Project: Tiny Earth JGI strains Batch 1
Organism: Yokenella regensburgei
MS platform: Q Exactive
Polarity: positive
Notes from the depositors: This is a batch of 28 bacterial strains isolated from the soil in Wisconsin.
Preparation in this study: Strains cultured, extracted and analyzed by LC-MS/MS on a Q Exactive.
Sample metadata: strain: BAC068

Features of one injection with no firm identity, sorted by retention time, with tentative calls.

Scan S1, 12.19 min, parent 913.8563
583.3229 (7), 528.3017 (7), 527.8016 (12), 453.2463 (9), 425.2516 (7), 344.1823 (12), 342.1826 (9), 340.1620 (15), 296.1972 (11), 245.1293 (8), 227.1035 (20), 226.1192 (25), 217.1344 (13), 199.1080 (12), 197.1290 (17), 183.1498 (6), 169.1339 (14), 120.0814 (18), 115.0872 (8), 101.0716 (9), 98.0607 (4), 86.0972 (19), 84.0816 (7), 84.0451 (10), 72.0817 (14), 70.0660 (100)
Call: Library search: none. No formula scored well. Fragments with one fitting formula: 169.1339 C9H17N2O+, 120.0814 C8H10N+, 115.0872 C5H11N2O+, 101.0716 C4H9N2O+, 86.0972 C5H12N+, 84.0451 C4H6NO+. Possible markers: 120.0814 (phenylalanine immonium), 86.0972 (leucine or isoleucine immonium).

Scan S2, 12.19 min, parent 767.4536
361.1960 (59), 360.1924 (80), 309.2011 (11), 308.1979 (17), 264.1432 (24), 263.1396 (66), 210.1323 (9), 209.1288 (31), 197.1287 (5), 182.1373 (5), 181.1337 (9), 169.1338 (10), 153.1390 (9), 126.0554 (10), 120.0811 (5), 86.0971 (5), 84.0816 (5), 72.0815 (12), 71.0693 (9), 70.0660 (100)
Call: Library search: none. No formula scored well. Fragments with one fitting formula: 169.1338 C9H17N2O+, 153.1390 C9H17N2+, 126.0554 C6H8NO2+, 120.0811 C8H10N+, 86.0971 C5H12N+, 72.0815 C4H10N+.

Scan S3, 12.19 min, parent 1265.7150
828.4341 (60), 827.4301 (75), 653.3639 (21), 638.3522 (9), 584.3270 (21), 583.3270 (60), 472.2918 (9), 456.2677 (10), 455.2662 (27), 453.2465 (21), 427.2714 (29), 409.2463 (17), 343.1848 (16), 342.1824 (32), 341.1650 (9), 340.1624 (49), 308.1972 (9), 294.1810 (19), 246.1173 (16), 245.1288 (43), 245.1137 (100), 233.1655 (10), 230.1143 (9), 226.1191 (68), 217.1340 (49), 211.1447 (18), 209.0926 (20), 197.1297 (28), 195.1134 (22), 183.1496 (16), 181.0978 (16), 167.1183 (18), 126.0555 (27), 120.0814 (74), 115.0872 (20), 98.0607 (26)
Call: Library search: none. No formula scored well. Fragments with one fitting formula: 167.1183 C9H15N2O+, 126.0555 C6H8NO2+, 120.0814 C8H10N+, 115.0872 C5H11N2O+, 98.0607 C5H8NO+. Possible markers: 120.0814 (phenylalanine immonium).

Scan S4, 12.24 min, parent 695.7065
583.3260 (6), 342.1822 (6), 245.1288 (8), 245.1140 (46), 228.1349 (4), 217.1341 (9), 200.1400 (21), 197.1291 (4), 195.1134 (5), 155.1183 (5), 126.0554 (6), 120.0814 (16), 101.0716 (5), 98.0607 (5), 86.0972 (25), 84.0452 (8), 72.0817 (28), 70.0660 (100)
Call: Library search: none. No formula scored well. Fragments with one fitting formula: 155.1183 C8H15N2O+, 126.0554 C6H8NO2+, 120.0814 C8H10N+, 86.0972 C5H12N+. Possible markers: 120.0814 (phenylalanine immonium), 86.0972 (leucine or isoleucine immonium).

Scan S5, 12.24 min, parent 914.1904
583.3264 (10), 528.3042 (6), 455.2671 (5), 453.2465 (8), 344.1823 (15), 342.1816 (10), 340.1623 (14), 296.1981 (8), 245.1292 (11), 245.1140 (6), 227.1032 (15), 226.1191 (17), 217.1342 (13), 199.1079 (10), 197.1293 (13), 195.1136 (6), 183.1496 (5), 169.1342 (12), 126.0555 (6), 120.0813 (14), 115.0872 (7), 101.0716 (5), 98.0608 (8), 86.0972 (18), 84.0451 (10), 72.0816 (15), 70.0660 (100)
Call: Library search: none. No formula scored well. Fragments with one fitting formula: 169.1342 C9H17N2O+, 126.0555 C6H8NO2+, 120.0813 C8H10N+, 115.0872 C5H11N2O+, 101.0716 C4H9N2O+, 98.0608 C5H8NO+, 86.0972 C5H12N+, 84.0451 C4H6NO+. Possible markers: 86.0972 (leucine or isoleucine immonium).

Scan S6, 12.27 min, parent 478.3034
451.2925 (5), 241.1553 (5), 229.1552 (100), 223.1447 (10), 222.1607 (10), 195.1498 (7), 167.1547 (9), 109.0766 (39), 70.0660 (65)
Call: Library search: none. No formula scored well. Fragments with one fitting formula: 167.1547 C10H19N2+, 109.0766 C6H9N2+.

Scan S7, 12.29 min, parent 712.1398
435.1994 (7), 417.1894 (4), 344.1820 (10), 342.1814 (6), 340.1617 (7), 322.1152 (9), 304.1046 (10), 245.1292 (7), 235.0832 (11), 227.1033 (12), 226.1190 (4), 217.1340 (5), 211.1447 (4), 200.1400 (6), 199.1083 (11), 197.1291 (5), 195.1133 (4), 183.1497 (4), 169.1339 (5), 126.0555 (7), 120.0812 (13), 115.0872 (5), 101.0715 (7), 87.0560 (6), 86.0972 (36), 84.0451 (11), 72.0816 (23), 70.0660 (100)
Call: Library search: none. No formula scored well. Fragments with one fitting formula: 169.1339 C9H17N2O+, 126.0555 C6H8NO2+, 120.0812 C8H10N+, 115.0872 C5H11N2O+, 101.0715 C4H9N2O+, 87.0560 C3H7N2O+, 86.0972 C5H12N+, 84.0451 C4H6NO+. Possible markers: 86.0972 (leucine or isoleucine immonium).

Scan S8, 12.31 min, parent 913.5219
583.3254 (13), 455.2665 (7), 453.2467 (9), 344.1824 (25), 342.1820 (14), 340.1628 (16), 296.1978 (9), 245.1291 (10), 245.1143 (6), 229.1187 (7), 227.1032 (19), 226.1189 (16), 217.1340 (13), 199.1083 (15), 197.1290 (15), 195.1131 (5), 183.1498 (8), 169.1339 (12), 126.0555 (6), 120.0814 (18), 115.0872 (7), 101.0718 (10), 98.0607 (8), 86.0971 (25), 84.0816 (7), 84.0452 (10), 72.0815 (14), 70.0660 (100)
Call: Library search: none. No formula scored well. Fragments with one fitting formula: 169.1339 C9H17N2O+, 126.0555 C6H8NO2+, 120.0814 C8H10N+, 115.0872 C5H11N2O+, 101.0718 C4H9N2O+, 98.0607 C5H8NO+, 86.0971 C5H12N+, 84.0816 C5H10N+, 72.0815 C4H10N+. Possible markers: 120.0814 (phenylalanine immonium), 86.0971 (leucine or isoleucine immonium).

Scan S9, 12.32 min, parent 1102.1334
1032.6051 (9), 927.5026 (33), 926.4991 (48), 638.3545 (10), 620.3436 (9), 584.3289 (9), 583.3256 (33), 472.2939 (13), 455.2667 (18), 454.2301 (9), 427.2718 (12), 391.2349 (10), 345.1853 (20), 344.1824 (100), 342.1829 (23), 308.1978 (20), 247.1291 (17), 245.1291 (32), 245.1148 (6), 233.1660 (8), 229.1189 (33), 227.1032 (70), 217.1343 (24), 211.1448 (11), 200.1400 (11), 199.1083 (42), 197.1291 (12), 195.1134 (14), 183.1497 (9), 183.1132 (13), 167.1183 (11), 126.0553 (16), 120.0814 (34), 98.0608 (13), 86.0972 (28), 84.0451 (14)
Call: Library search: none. No formula scored well. Fragments with one fitting formula: 167.1183 C9H15N2O+, 126.0553 C6H8NO2+, 120.0814 C8H10N+, 98.0608 C5H8NO+, 86.0972 C5H12N+, 84.0451 C4H6NO+. Possible markers: 120.0814 (phenylalanine immonium), 86.0972 (leucine or isoleucine immonium).

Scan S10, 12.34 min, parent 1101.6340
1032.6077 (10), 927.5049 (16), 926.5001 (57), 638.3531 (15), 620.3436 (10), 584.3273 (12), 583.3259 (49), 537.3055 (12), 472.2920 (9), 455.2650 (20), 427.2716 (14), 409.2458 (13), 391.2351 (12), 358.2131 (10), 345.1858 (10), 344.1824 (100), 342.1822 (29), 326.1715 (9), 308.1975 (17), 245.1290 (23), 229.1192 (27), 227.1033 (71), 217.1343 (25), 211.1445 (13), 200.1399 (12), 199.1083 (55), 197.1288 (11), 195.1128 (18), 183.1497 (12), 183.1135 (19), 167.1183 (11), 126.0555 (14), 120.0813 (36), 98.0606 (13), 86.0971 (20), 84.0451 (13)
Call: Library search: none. No formula scored well. Fragments with one fitting formula: 167.1183 C9H15N2O+, 126.0555 C6H8NO2+, 120.0813 C8H10N+, 98.0606 C5H8NO+, 86.0971 C5H12N+, 84.0451 C4H6NO+. Possible markers: 120.0813 (phenylalanine immonium), 86.0971 (leucine or isoleucine immonium).

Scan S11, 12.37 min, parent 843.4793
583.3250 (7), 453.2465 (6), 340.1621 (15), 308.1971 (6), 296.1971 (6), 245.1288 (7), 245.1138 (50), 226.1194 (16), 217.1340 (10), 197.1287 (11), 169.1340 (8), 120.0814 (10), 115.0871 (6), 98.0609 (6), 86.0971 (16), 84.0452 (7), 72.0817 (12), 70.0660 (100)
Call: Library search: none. No formula scored well. Fragments with one fitting formula: 169.1340 C9H17N2O+, 120.0814 C8H10N+, 115.0871 C5H11N2O+, 98.0609 C5H8NO+, 86.0971 C5H12N+, 84.0452 C4H6NO+. Possible markers: 86.0971 (leucine or isoleucine immonium).

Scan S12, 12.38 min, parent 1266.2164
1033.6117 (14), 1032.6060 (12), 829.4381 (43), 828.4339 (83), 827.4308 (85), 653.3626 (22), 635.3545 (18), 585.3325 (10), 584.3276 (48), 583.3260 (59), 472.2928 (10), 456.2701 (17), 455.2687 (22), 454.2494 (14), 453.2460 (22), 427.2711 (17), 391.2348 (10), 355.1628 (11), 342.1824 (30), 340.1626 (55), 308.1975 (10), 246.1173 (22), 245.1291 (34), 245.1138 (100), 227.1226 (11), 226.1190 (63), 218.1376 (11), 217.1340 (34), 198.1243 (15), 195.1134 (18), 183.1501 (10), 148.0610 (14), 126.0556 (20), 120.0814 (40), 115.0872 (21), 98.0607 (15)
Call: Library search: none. No formula scored well. Fragments with one fitting formula: 148.0610 C5H10NO4+, 126.0556 C6H8NO2+, 120.0814 C8H10N+, 115.0872 C5H11N2O+, 98.0607 C5H8NO+. Possible markers: 120.0814 (phenylalanine immonium).

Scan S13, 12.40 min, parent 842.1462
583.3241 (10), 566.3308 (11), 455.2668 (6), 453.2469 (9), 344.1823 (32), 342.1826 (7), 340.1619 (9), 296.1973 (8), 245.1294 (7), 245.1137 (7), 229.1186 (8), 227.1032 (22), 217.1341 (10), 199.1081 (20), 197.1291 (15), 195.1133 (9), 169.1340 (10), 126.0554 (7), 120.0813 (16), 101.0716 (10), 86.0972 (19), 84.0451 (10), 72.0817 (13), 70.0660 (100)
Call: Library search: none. No formula scored well. Fragments with one fitting formula: 169.1340 C9H17N2O+, 126.0554 C6H8NO2+, 120.0813 C8H10N+, 101.0716 C4H9N2O+, 86.0972 C5H12N+, 84.0451 C4H6NO+. Possible markers: 120.0813 (phenylalanine immonium), 86.0972 (leucine or isoleucine immonium).

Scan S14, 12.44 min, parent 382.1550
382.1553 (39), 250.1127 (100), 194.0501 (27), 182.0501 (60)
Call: [M+H]+ of C16H23N5O4S, probably CSc1nc(NCC=C(C)C)c2ncn(C3OC(CO)C(O)C3O)c2n1. (p = 0.78).
Assigned peaks: 182.0501: C6H8N5S+ | 194.0501: C7H8N5S+ | 250.1127: C11H16N5S+ (piece *n1cnc2c(NCC=C(C)C)nc(SC)nc21) | 382.1553: C16H24N5O4S+ precursor
Chance of each structure for C16H23N5O4S [M+H]+: CSc1nc(NCC=C(C)C)c2ncn(C3OC(CO)C(O)C3O)c2n1, p=0.78 | other, p=0.22

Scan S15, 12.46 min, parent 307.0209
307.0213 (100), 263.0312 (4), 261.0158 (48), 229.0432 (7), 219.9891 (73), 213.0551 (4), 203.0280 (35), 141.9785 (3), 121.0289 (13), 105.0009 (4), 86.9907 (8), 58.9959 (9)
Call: [M+H]+ of C13H10N2O3S2; best candidate, uncertain: O=C(O)C1CSC(c2csc(-c3ccccc3O)n2)=N1. (p = 0.54).
Assigned peaks: 58.9959: C2H3S+ | 86.9907: C3H3OS+ | 105.0009: C3H5O2S+ | 121.0289: C7H5O2+ | 141.9785: C5H4NS2+ | 203.0280: C10H7N2OS+ | 213.0551: C13H9O3+ (H2N2S2 lost) | 219.9891: C10H6NOS2+ (C3H5NO2 lost) | 229.0432: C12H9N2OS+ (CH2O2S lost) | 261.0158: C12H9N2OS2+ (CH2O2 lost) | 263.0312: C12H11N2OS2+ (CO2 lost) | 307.0213: C13H11N2O3S2+ precursor
Chance of each structure for C13H10N2O3S2 [M+H]+: O=C(O)C1CSC(c2csc(-c3ccccc3O)n2)=N1, p=0.54 | C=COc1ccc2nc(C3=NC(C(=O)O)CS3)sc2c1, p=0.06 | O=C(O)C1CSC(C=Cc2nc3ccc(O)cc3s2)=N1, p=0.03 | other, p=0.37

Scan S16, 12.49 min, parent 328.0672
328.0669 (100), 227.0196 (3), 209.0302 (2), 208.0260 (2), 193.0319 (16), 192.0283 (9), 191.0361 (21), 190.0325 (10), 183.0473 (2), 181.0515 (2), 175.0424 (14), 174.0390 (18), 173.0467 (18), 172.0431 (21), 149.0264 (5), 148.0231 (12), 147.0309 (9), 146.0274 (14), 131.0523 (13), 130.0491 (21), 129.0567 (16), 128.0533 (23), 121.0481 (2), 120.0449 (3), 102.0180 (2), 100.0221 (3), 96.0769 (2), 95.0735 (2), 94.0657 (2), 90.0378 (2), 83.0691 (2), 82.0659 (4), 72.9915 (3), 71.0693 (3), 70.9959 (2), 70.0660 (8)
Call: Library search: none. No formula scored well. Fragments with one fitting formula: 94.0657 C6H8N+, 82.0659 C5H8N+.
